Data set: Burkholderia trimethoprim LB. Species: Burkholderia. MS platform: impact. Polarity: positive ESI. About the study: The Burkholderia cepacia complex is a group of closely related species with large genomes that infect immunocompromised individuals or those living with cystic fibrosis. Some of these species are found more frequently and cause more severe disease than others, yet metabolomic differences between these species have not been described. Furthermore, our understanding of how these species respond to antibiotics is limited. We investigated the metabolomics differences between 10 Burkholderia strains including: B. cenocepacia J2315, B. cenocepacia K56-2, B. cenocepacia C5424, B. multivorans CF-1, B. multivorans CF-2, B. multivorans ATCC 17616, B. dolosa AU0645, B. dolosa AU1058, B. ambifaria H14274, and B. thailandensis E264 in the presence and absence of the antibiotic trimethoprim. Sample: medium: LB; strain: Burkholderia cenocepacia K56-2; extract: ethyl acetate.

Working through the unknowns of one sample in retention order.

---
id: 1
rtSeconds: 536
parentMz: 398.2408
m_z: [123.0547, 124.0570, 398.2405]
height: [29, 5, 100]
ann: ["C6H7N2O+", null, "C21H33N3NaO3+ precursor"]
Tentatively CC(C)(C)C(=O)Nc1cc(NC(=O)C(C)(C)C)cc(NC(=O)C(C)(C)C)c1 (C21H33N3O3, [M+Na]+). This ion alone may not settle the call. Estimated probability 0.65.

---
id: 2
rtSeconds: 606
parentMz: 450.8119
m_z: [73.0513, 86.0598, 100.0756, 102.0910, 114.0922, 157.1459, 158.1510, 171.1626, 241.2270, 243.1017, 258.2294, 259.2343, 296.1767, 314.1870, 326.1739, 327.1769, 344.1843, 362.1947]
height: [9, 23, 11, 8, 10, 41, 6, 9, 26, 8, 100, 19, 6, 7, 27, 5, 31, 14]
Fragments with one fitting formula: 102.0910 C5H12NO+, 100.0756 C5H10NO+, 86.0598 C4H8NO+. Formula: undetermined. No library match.

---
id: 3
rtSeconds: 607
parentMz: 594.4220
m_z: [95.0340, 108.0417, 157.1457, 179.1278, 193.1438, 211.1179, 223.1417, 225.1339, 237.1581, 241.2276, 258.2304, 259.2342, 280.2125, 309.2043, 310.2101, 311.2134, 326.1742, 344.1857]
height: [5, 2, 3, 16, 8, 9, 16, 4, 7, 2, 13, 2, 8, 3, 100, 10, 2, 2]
ann: ["C2H7O4+", null, null, "C8H19O4+", null, null, null, null, null, null, null, null, null, null, null, null, null, null]
Best ion formula, uncertain: C31H56N5O6+. This ion alone may not settle the call. Estimated probability 0.50.

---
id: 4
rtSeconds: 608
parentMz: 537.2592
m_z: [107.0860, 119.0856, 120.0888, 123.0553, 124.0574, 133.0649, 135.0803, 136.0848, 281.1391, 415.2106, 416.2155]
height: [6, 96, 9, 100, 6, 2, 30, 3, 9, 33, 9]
Fragments with one fitting formula: 135.0803 C9H11O+, 123.0553 C6H7N2O+, 119.0856 C9H11+, 107.0860 C8H11+. Tentative formulas, best first: C30H37N2O7+ 0.42. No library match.

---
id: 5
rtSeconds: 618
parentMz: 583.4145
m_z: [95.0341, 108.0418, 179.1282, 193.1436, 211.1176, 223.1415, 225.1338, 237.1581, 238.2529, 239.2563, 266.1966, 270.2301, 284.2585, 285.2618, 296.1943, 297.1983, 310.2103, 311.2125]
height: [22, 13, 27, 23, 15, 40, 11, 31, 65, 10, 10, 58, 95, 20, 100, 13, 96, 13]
Formula: undetermined. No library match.

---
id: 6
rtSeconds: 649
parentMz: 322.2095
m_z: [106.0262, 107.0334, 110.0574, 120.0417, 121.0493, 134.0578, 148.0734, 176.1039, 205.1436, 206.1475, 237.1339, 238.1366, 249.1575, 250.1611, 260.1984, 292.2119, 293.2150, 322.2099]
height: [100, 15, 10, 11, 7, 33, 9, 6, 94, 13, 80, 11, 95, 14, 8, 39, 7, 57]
ann: ["C4H5NNaO+", null, "C4H9NNaO+", "C5H7NNaO+", null, "C6H9NNaO+", "C7H11NNaO+", "C9H15NNaO+", null, null, null, null, "C12H22N2NaO2+ loss of C3H7NO", null, null, null, null, "C15H29N3NaO3+ precursor"]
Ion C15H29N3NaO3+, likely [M+Na]+ of C15H29N3O3; structure open. This ion alone may not settle the call. Estimated probability 0.70.

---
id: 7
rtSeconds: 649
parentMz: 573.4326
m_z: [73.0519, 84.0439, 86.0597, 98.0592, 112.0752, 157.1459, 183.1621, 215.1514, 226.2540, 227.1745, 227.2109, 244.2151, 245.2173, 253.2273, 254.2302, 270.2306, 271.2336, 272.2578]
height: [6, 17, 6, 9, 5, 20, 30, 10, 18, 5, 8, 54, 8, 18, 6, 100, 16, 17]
Fragments with one fitting formula: 112.0752 C6H10NO+, 86.0597 C4H8NO+, 84.0439 C4H6NO+. Possible markers: 84.0439 (glutamate or glutamine fragment). Formula: undetermined. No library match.

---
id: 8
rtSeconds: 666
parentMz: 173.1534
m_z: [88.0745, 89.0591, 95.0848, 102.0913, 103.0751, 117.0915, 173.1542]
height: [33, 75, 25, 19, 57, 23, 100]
ann: [null, null, "C7H11+ loss of C3H10O2", null, "C5H11O2+ loss of C5H10", "C6H13O2+ loss of C4H8", "C10H21O2+ precursor"]
Tentatively Capric acid, CCCCCCCCCC(=O)O (C10H20O2, [M+H]+). Estimated probability 0.58.
Chance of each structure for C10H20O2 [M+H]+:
- Capric acid, CCCCCCCCCC(=O)O 0.58
- none of these 0.42

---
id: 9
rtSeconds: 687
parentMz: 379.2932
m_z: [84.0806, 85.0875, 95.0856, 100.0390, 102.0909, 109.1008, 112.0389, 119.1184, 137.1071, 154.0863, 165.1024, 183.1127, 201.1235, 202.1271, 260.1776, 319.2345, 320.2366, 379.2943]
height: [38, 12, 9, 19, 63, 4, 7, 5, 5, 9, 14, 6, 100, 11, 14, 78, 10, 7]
Fragments with one fitting formula: 165.1024 C9H13N2O+, 154.0863 C8H12NO2+, 137.1071 C8H13N2+, 112.0389 C5H6NO2+, 102.0909 C5H12NO+, 100.0390 C4H6NO2+, 95.0856 C7H11+, 84.0806 C5H10N+. Possible markers: 84.0806 (lysine or pipecolate immonium). Formula: undetermined. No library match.

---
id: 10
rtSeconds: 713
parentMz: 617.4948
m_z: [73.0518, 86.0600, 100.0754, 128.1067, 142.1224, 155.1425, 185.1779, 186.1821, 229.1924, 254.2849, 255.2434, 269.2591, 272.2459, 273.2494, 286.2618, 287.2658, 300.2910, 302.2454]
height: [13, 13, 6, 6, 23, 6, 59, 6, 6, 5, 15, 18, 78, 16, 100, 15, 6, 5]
Fragments with one fitting formula: 155.1425 C10H19O+, 142.1224 C8H16NO+, 128.1067 C7H14NO+, 100.0754 C5H10NO+, 86.0600 C4H8NO+. Formula: undetermined. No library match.

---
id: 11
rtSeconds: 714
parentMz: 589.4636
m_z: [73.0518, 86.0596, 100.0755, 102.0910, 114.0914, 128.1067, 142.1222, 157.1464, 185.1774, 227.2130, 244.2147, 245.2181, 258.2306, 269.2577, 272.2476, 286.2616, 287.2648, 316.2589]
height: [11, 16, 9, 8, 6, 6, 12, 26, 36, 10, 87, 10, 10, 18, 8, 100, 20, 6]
Fragments with one fitting formula: 142.1222 C8H16NO+, 128.1067 C7H14NO+, 114.0914 C6H12NO+, 102.0910 C5H12NO+, 100.0755 C5H10NO+, 86.0596 C4H8NO+. Formula: undetermined. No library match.

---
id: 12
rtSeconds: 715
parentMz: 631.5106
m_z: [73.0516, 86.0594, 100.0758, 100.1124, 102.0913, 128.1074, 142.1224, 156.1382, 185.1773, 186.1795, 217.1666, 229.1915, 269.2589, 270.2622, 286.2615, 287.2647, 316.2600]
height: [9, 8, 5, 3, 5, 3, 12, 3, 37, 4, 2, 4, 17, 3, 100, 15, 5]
Fragments with one fitting formula: 142.1224 C8H16NO+, 100.0758 C5H10NO+. Formula: undetermined. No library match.

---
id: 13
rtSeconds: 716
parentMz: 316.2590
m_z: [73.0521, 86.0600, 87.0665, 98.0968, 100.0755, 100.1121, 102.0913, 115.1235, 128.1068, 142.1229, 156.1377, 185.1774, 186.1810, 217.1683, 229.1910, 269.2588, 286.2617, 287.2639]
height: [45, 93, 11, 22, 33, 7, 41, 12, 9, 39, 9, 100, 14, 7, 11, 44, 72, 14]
ann: [null, "C4H8NO+", null, "C6H12N+", "C5H10NO+", "C6H14N+", "C5H12NO+", "C6H15N2+", "C7H14NO+", "C8H16NO+", "C9H18NO+", null, null, null, "C12H25N2O2+ loss of C4H9NO", null, null, null]
Ion C16H34N3O3+, likely [M+H]+ of C16H33N3O3; structure open. Estimated probability 0.86.

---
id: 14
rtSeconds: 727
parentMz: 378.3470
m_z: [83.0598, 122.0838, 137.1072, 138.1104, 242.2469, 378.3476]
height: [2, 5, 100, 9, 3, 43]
ann: [null, null, "C8H13N2+", null, null, "C23H44N3O+ precursor"]
Best ion formula, uncertain: C23H44N3O+. Estimated probability 0.88.

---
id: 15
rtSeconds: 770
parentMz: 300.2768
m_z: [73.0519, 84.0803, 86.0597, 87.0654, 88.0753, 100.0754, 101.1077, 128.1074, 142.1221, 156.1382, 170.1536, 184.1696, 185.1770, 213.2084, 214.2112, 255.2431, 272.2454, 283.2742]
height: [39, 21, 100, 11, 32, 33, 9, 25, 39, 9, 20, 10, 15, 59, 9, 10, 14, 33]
Losses from the precursor: C2H4 to 272.2454. Fragments with one fitting formula: 101.1077 C5H13N2+, 100.0754 C5H10NO+, 88.0753 C4H10NO+, 86.0597 C4H8NO+, 84.0803 C5H10N+. Possible markers: 84.0803 (lysine or pipecolate immonium). Formula: undetermined. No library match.

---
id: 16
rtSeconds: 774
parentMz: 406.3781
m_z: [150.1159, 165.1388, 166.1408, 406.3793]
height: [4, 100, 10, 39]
ann: [null, "C10H17N2+", null, "C25H48N3O+ precursor"]
Best ion formula, uncertain: C25H48N3O+. Estimated probability 0.87.

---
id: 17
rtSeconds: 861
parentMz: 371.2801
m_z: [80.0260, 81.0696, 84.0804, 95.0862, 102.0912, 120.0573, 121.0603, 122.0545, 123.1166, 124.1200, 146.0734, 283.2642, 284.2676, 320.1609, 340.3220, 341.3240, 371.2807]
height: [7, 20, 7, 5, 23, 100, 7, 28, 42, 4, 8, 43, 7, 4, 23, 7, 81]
Fragments with one fitting formula: 123.1166 C9H15+, 102.0912 C5H12NO+, 84.0804 C5H10N+, 81.0696 C6H9+. Formula: undetermined. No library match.

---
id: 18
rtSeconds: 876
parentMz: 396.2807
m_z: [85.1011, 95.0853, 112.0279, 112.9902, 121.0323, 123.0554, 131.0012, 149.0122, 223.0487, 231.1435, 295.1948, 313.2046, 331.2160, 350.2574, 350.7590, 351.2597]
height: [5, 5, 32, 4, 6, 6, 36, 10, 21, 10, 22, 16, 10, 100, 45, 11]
Fragments with one fitting formula: 123.0554 C6H7N2O+, 95.0853 C7H11+, 85.1011 C6H13+. Formula: undetermined. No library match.

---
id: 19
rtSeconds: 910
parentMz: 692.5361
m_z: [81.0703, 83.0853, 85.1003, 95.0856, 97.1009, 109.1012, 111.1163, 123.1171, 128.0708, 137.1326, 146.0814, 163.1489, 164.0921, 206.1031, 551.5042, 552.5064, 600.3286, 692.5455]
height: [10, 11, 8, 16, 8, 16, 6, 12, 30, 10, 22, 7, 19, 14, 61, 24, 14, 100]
Fragments with one fitting formula: 146.0814 C6H12NO3+, 137.1326 C10H17+, 128.0708 C6H10NO2+, 123.1171 C9H15+, 111.1163 C8H15+, 109.1012 C8H13+, 97.1009 C7H13+, 95.0856 C7H11+, 83.0853 C6H11+, 81.0703 C6H9+. Formula: undetermined. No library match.

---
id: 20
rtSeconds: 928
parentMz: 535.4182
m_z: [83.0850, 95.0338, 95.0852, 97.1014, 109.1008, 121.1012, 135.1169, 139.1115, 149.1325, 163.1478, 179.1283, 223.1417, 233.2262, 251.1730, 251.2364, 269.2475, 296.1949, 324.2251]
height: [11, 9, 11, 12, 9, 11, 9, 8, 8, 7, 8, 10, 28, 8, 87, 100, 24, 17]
Fragments with one fitting formula: 163.1478 C12H19+, 149.1325 C11H17+, 139.1115 C9H15O+, 135.1169 C10H15+, 121.1012 C9H13+, 109.1008 C8H13+, 97.1014 C7H13+, 95.0852 C7H11+, 83.0850 C6H11+. Formula: undetermined. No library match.

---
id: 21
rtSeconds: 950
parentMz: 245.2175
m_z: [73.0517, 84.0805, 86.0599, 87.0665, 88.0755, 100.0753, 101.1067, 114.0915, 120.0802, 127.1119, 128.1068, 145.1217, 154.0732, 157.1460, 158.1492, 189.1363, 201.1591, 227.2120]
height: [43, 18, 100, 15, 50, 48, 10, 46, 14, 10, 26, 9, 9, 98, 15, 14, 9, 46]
Formula: undetermined. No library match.

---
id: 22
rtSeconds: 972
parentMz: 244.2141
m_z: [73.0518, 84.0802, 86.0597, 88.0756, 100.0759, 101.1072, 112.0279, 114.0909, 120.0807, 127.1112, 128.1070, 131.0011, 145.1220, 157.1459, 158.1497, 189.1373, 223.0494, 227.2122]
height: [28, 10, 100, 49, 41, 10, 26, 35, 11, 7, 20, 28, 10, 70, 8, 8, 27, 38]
Fragments with one fitting formula: 101.1072 C5H13N2+. Formula: undetermined. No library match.

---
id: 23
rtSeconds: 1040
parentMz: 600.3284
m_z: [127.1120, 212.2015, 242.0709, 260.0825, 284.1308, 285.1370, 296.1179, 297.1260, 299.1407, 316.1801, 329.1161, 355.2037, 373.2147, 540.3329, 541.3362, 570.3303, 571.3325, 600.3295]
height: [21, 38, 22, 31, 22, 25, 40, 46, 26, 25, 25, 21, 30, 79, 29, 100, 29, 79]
Fragments with one fitting formula: 127.1120 C8H15O+. Formula: undetermined. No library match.

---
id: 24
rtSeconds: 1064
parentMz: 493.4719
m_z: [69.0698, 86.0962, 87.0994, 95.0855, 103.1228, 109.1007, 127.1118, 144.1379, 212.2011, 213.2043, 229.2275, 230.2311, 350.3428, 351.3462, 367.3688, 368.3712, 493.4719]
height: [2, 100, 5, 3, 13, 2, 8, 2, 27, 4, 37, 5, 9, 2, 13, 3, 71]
Tentative formulas, best first: C31H61N2O2+ 0.76. Under C31H61N2O2+: assigned ions: 367.3688 C23H47N2O+, 350.3428 C23H44NO+, 229.2275 C13H29N2O+, 212.2011 C13H26NO+, 127.1118 C8H15O+, 103.1228 C5H15N2+, 86.0962 C5H12N+. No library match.

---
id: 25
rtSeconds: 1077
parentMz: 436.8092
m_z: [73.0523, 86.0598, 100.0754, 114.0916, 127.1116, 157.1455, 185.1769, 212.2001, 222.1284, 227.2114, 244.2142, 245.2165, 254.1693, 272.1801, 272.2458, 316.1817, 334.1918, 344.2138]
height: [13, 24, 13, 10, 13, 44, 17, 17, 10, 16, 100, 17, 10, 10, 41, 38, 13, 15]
Fragments with one fitting formula: 127.1116 C8H15O+, 114.0916 C6H12NO+, 100.0754 C5H10NO+, 86.0598 C4H8NO+. Formula: undetermined. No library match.
